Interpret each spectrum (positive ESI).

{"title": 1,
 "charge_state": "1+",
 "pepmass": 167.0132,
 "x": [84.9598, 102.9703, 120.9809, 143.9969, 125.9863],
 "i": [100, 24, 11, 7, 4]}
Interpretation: Likely inorganic or metal-containing ion. Confidence 0.80. RT 3.8 min.

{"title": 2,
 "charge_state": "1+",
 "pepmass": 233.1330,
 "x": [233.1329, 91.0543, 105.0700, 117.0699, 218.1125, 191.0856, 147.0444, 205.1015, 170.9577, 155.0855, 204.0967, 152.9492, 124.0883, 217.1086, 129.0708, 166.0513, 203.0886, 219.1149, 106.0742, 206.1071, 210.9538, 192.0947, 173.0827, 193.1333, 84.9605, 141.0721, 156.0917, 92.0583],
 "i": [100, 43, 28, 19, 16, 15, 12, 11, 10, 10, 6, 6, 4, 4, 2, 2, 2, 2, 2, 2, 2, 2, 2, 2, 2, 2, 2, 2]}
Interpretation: Ion formula C18H17+; adduct and structure open. A better scan would help confirm this. Confidence 0.98. RT 3.8 min.
Assigned peaks: 91.0543 C7H7+ (C11H10 lost); 105.0700 C8H9+ (C10H8 lost); 117.0699 C9H9+ (C9H8 lost); 129.0708 C10H9+ (C8H8 lost); 155.0855 C12H11+ (C6H6 lost); 191.0856 C15H11+ (C3H6 lost); 205.1015 C16H13+ (C2H4 lost); 233.1329 precursor

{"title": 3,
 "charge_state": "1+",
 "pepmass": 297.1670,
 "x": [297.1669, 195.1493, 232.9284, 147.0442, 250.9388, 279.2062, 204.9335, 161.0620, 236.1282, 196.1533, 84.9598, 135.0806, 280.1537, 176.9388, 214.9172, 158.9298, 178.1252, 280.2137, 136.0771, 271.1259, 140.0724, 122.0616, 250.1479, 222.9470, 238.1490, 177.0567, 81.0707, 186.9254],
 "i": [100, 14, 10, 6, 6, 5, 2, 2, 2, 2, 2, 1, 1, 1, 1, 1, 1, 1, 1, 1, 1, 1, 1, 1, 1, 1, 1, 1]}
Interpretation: Likely inorganic or metal-containing ion. A better scan would help confirm this. Confidence 0.78. RT 3.8 min.

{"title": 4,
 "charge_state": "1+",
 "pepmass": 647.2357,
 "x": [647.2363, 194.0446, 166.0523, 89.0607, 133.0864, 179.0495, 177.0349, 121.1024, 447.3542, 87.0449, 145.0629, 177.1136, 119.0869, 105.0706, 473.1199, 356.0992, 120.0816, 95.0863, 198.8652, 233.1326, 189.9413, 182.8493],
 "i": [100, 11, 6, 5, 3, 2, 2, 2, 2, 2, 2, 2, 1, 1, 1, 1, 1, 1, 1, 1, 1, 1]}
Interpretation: Likely Grossamide or its isomer, COc1cc(C2Oc3c(OC)cc(C=CC(=O)NCCc4ccc(O)cc4)cc3C2C(=O)NCCc2ccc(O)cc2)ccc1O or a close isomer (C36H36N2O8, [M+Na]+). Class: 2-arylbenzofuran flavonoids. This ion alone may not settle the call. Confidence 0.84. RT 3.8 min.
Assigned peaks: 87.0449 C4H7O2+; 95.0863 C7H11+; 105.0706 C8H9+; 120.0816 C8H10N+; 145.0629 C8H10NaO+; 166.0523 C11H6N2+•; 179.0495 C13H7O+; 194.0446 C9H8NO4+; 233.1326 C18H17+; 473.1199 C25H22NaO8+ (C11H14N2 lost); 647.2363 precursor

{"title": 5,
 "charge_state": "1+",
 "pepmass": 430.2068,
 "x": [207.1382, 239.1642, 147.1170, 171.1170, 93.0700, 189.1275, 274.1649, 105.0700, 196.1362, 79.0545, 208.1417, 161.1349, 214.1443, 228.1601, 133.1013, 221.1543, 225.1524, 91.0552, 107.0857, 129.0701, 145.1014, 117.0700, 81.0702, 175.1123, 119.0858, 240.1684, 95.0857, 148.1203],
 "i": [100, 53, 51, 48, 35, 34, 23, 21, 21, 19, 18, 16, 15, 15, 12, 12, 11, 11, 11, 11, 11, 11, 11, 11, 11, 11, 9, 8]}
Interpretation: Tentative composition C20H32NO9+. Confidence 0.83. RT 3.8 min.
Assigned peaks: 79.0545 C6H7+; 81.0702 C6H9+; 91.0552 C7H7+; 93.0700 C7H9+; 95.0857 C7H11+; 105.0700 C8H9+; 107.0857 C8H11+; 117.0700 C9H9+; 119.0858 C9H11+; 129.0701 C10H9+; 133.1013 C10H13+; 145.1014 C11H13+; 147.1170 C11H15+; 171.1170 C13H15+; 175.1123 C12H15O+; 189.1275 C13H17O+; 207.1382 C13H19O2+; 214.1443 C11H20NO3+; 221.1543 C14H21O2+; 225.1524 C16H19N+•; 228.1601 C12H22NO3+; 239.1642 C14H23O3+ (C6H9NO6 lost); 274.1649 C13H24NO5+ (C7H8O4 lost)

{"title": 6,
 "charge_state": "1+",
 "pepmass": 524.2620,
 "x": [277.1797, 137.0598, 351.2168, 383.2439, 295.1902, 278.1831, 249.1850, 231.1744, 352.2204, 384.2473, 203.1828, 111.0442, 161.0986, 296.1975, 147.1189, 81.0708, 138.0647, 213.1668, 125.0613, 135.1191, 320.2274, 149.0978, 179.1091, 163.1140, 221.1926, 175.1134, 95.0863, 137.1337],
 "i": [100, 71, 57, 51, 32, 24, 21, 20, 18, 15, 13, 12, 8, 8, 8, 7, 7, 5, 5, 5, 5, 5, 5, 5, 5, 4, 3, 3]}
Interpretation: Precursor loses C2H8NO4P to 383.2439. By mass alone: 81.0708 C6H9+. RT 3.8 min.

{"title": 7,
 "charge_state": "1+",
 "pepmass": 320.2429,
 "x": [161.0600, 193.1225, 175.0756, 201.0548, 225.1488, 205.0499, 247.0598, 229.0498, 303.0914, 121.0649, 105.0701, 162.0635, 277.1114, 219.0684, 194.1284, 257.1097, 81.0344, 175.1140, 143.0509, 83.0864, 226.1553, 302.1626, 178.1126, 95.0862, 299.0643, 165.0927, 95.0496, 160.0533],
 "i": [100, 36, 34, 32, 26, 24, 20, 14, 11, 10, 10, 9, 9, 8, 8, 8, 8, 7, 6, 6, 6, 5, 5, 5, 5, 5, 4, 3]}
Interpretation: By mass alone: 105.0701 C8H9+, 95.0862 C7H11+, 83.0864 C6H11+, 81.0344 C5H5O+. RT 3.8 min.

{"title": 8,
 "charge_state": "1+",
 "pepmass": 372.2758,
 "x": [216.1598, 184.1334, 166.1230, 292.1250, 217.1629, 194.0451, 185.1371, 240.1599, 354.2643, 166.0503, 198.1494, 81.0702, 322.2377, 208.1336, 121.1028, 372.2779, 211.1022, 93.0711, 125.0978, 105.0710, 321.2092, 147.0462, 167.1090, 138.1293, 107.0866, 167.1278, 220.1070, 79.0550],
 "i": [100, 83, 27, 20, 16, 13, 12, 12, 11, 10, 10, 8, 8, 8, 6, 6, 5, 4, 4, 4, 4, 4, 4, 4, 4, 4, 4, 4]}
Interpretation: Tentative composition C20H38NO5+. A better scan would help confirm this. Confidence 0.69. RT 3.8 min.
Assigned peaks: 81.0702 C6H9+; 105.0710 C8H9+; 166.0503 C8H8NO3+; 166.1230 C10H16NO+; 184.1334 C10H18NO2+ (C10H20O3 lost); 198.1494 C11H20NO2+ (C9H18O3 lost); 216.1598 C11H22NO3+ (C9H16O2 lost); 240.1599 C13H22NO3+ (C7H16O2 lost); 322.2377 C19H32NO3+ (CH6O2 lost); 354.2643 C20H36NO4+ (H2O lost); 372.2779 precursor

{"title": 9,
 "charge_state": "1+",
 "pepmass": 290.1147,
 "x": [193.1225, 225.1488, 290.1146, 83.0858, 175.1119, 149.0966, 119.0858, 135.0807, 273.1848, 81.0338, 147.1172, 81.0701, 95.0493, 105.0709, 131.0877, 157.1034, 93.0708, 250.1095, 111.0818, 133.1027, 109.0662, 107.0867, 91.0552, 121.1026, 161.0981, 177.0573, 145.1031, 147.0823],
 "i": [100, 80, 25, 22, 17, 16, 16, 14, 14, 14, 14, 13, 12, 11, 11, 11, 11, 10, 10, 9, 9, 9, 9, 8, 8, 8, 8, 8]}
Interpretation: Ion formula C17H17NNaO2+; adduct and structure open. This ion alone may not settle the call. RT 3.8 min.

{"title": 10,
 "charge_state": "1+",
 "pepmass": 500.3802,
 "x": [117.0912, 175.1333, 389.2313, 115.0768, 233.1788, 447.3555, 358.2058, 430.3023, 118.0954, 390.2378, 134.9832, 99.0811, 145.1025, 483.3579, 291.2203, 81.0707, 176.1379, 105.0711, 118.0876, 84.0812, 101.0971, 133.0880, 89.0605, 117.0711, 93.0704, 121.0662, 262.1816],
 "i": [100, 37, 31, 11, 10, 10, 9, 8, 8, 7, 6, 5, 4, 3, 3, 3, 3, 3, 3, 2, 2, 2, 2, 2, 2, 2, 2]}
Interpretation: Tentatively PPG (8), CC(O)COC(C)COC(C)COC(C)COC(C)COC(C)COC(C)COC(C)CO (C24H50O9, [M+NH4]+). Confidence 0.63. RT 3.9 min.
Assigned peaks: 99.0811 C6H11O+; 117.0912 C6H13O2+; 175.1333 C9H19O3+; 233.1788 C15H23NO+•; 358.2058 C14H32NO9+ (C10H22 lost)
Ranked candidates for C24H50O9 [M+NH4]+: PPG (8), CC(O)COC(C)COC(C)COC(C)COC(C)COC(C)COC(C)COC(C)CO (63%); not listed (37%)

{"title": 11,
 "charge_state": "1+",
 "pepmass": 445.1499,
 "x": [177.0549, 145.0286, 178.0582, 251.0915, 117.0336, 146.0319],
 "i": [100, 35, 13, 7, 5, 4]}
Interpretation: Tentatively Diferuloyl glycerol, COc1cc(C=CC(=O)OCC(O)COC(=O)C=Cc2ccc(O)c(OC)c2)ccc1O (C23H24O9, [M+H]+). Class: Cinnamic acids and derivatives. Confidence 0.61. RT 3.9 min.
Assigned peaks: 117.0336 C8H5O+; 145.0286 C9H5O2+; 177.0549 C10H9O3+; 251.0915 C13H15O5+ (C10H10O4 lost)
Ranked candidates for C23H24O9 [M+H]+: Diferuloyl glycerol, COc1cc(C=CC(=O)OCC(O)COC(=O)C=Cc2ccc(O)c(OC)c2)ccc1O (61%); 1,2-diferuloyl-glycerol, COc1cc(C=CC(=O)OCC(CO)OC(=O)C=Cc2ccc(O)c(OC)c2)ccc1O (26%); not listed (13%)

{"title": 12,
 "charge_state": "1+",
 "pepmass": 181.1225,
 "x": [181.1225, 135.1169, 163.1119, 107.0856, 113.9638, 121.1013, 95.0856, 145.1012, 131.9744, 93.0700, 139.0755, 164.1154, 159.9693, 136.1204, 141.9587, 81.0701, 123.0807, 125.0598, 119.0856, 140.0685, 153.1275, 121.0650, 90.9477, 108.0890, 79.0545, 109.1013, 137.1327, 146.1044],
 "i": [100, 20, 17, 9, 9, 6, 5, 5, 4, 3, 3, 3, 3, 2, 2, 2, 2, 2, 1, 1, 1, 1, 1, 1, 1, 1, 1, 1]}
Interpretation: Likely Dihydroactinidiolide, CC1(C)CCCC2(C)OC(=O)C=C12 (C11H16O2, [M+H]+). Class: Benzofurans. Confidence 0.81. RT 3.9 min.
Assigned peaks: 79.0545 C6H7+ (C5H10O2 lost); 81.0701 C6H9+ (C5H8O2 lost); 93.0700 C7H9+ (C4H8O2 lost); 95.0856 C7H11+ (C4H6O2 lost); 107.0856 C8H11+ (C3H6O2 lost); 109.1013 C8H13+ (C3H4O2 lost); 119.0856 C9H11+ (C2H6O2 lost); 121.0650 C8H9O+ (C3H8O lost); 123.0807 C8H11O+ (C3H6O lost); 125.0598 C7H9O2+ (C4H8 lost); 135.1169 C10H15+ (CH2O2 lost); 139.0755 C8H11O2+ (C3H6 lost); 145.1012 C11H13+ (2 H2O lost); 153.1275 C10H17O+ (CO lost); 163.1119 C11H15O+ (H2O lost); 181.1225 precursor
Ranked candidates for C11H16O2 [M+H]+: Dihydroactinidiolide, CC1(C)CCCC2(C)OC(=O)C=C12 (81%); not listed (19%)

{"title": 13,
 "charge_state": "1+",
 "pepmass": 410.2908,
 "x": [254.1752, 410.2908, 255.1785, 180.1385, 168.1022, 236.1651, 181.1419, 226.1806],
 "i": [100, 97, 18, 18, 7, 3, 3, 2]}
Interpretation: Tentative composition C23H40NO5+. A better scan would help confirm this. Confidence 0.78. RT 3.9 min.
Assigned peaks: 168.1022 C9H14NO2+; 180.1385 C11H18NO+; 254.1752 C14H24NO3+ (C9H16O2 lost); 410.2908 precursor

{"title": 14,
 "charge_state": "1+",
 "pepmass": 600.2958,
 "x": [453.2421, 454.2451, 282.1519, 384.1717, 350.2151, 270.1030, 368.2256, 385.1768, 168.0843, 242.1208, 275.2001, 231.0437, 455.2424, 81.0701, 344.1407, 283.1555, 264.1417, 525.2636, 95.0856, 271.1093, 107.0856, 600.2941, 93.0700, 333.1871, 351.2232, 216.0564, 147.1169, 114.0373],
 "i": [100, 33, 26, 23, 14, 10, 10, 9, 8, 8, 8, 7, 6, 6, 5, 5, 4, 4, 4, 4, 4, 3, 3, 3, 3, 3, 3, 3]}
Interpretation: Tentative composition C28H46N3O9S+. This ion alone may not settle the call. Confidence 0.52. RT 3.9 min.
Assigned peaks: 81.0701 C6H9+; 95.0856 C7H11+; 168.0843 C9H14NS+; 242.1208 C12H20NO2S+; 264.1417 C15H22NOS+; 270.1030 C18H12N3+; 275.2001 C18H27O2+; 282.1519 C15H24NO2S+; 350.2151 C20H32NO2S+; 368.2256 C20H34NO3S+; 384.1717 C18H28N2O5S+•; 453.2421 C23H37N2O5S+ (C5H9NO4 lost); 525.2636 C26H41N2O7S+ (C2H5NO2 lost); 600.2941 precursor

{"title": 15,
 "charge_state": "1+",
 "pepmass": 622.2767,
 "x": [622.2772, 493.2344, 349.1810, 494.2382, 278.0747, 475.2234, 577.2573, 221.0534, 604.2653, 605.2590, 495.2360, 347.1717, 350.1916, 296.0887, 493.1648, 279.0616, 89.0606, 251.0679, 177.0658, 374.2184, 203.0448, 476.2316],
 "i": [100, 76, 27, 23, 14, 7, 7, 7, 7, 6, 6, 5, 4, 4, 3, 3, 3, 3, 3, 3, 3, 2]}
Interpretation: Precursor loses C5H7NO3 to 493.2344. Candidate ion formulas, none certain: C33H40N3O9+, score 0.13. RT 3.9 min.

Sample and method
Organism: Zea mays
MS platform: Q-Exactive
Study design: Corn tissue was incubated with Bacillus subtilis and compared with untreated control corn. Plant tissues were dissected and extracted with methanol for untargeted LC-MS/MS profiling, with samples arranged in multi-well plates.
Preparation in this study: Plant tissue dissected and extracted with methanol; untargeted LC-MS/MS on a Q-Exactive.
Material: corn plant tissue
Extract: methanol
Treatment: untreated control
Study: Corn-Bacillus Interaction V
